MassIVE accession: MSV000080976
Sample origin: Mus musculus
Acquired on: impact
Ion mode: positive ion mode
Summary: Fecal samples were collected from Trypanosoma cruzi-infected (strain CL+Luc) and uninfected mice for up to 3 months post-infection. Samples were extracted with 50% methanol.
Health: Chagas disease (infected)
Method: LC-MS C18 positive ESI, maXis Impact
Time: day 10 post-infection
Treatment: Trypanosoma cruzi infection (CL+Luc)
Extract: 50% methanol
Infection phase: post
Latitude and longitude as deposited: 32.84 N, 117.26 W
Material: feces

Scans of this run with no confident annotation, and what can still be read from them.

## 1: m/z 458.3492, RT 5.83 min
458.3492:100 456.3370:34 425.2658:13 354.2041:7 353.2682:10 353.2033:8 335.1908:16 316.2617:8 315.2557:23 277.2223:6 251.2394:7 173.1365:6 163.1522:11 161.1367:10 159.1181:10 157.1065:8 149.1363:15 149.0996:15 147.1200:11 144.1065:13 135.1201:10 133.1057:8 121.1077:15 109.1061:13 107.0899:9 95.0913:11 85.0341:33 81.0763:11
Best ion formula, uncertain: C25H48NO6+. Much of the strong signal is not assigned to this ion.

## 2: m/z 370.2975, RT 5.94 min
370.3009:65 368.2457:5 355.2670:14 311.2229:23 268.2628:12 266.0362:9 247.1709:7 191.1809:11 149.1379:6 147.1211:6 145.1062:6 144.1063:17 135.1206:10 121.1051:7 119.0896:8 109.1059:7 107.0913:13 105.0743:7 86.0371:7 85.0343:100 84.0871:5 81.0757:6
Composition C21H40NO4+; not identified further. Much of the strong signal is not assigned to this ion.

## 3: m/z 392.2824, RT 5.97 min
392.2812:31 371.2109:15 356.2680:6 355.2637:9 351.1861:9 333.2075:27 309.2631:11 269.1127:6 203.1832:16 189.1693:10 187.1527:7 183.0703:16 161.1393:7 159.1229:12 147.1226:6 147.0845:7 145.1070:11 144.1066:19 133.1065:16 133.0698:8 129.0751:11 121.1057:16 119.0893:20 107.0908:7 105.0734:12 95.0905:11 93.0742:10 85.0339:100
Best ion formula, uncertain: C21H39NNaO4+. This ion alone may not settle the call. Much of the strong signal is not assigned to this ion.

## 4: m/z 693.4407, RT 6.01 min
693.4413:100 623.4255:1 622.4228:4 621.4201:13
C33H66NaO13+; most likely C33H66O13 as [M+Na]+. No structure assigned. This ion alone may not settle the call.

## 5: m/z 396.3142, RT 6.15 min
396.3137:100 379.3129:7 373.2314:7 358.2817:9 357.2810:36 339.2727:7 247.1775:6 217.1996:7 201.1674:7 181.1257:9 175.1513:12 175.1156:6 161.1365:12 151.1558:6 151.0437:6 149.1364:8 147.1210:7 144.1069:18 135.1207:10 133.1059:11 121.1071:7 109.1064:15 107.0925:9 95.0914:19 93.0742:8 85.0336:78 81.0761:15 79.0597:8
Best ion formula, uncertain: C23H42NO4+. Much of the strong signal is not assigned to this ion.

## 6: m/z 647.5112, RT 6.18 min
298.2500:8 297.2465:27[C18H33O3+] 280.2396:23 279.2359:100[C18H31O2+] 262.2274:4 261.2246:19[C18H29O+] 243.2139:6[C18H27+] 161.1373:3 155.1109:3 137.1384:3 123.1222:6 109.1073:7 95.0916:4
Best ion formula, uncertain: C36H71O9+.

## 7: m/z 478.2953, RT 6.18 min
467.2679:3 449.2611:9 431.2509:8 308.2924:3 307.2857:24 306.2829:100[C20H36NO+] 189.1316:4 149.1013:10
Tentatively the lipid LPE 18:2 (C23H44NO7P, [M+H]+). This scan alone may not settle the call.

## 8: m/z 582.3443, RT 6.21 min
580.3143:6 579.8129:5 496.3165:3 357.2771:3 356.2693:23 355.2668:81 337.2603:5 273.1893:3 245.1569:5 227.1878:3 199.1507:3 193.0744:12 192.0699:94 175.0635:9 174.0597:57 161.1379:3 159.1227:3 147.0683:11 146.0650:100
Composition C34H48NO7+; not identified further. This scan alone may not settle the call.

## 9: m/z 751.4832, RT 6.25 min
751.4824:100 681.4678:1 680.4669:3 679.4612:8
Best ion formula, uncertain: C36H72NaO14+. This ion alone may not settle the call.

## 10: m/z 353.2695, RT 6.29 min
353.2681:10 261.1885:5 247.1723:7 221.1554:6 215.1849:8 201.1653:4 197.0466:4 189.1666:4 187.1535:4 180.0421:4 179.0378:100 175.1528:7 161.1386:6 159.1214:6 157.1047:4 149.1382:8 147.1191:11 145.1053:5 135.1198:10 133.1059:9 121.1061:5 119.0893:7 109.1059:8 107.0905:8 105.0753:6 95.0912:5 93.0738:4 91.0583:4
Best ion formula, uncertain: C21H37O4+. This scan alone may not settle the call. Much of the strong signal is not assigned to this ion.

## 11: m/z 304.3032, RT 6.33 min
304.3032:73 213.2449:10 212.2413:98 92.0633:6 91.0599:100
Best ion formula, uncertain: C21H38N+. This scan alone may not settle the call. Much of the strong signal is not assigned to this ion.

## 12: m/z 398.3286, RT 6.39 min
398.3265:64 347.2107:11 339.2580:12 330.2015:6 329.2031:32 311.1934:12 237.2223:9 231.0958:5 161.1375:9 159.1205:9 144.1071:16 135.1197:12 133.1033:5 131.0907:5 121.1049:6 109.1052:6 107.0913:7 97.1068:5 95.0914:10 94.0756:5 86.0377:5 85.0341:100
Best ion formula, uncertain: C23H44NO4+. Much of the strong signal is not assigned to this ion.

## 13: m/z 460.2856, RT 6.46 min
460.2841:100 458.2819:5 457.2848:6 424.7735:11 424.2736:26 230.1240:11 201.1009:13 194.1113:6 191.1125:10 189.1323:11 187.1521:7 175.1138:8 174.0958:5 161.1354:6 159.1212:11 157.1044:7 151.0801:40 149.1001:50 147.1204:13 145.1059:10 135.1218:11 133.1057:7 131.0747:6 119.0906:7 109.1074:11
Best ion formula, uncertain: C23H43NO6P+. This ion alone may not settle the call. Much of the strong signal is not assigned to this ion.

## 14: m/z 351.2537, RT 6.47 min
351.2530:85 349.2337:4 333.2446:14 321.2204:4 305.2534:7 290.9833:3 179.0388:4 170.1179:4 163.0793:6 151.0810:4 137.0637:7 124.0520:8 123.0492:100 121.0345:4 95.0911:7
Best ion formula, uncertain: C19H36NaO4+. This ion alone may not settle the call. Much of the strong signal is not assigned to this ion.

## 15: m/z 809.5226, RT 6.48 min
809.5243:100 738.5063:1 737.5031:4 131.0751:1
Best ion formula, uncertain: C39H78NaO15+. This ion alone may not settle the call.

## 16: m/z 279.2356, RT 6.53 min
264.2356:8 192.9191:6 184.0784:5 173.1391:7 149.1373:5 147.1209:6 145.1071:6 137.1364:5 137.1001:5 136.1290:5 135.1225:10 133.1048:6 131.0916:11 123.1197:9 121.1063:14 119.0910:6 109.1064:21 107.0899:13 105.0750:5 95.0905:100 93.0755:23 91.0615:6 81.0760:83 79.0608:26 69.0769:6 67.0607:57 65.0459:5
Best ion formula, uncertain: C18H31O2+. May be an in-source fragment. Much of the strong signal is not assigned to this ion.

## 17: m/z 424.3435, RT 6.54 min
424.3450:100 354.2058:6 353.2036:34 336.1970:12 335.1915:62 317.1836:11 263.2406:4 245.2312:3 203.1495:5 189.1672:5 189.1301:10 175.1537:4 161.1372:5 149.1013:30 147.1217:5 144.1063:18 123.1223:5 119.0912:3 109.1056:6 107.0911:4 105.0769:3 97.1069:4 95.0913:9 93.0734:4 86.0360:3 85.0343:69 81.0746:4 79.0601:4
Best ion formula, uncertain: C25H46NO4+. Much of the strong signal is not assigned to this ion.

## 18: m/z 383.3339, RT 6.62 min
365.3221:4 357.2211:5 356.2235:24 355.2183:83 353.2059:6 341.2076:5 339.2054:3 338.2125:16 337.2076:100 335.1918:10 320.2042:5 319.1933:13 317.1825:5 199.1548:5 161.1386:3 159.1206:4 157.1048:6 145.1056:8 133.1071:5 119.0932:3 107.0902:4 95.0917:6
Composition C27H43O+; not identified further. This scan alone may not settle the call. Much of the strong signal is not assigned to this ion.

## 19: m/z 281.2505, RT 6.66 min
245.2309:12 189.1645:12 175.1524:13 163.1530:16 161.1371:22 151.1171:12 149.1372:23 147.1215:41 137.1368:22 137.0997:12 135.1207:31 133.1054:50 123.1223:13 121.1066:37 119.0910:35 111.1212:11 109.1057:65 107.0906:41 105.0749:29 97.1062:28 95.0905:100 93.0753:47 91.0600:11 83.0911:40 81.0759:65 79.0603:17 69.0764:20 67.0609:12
Composition C18H33O2+; not identified further. Much of the strong signal is not assigned to this ion.
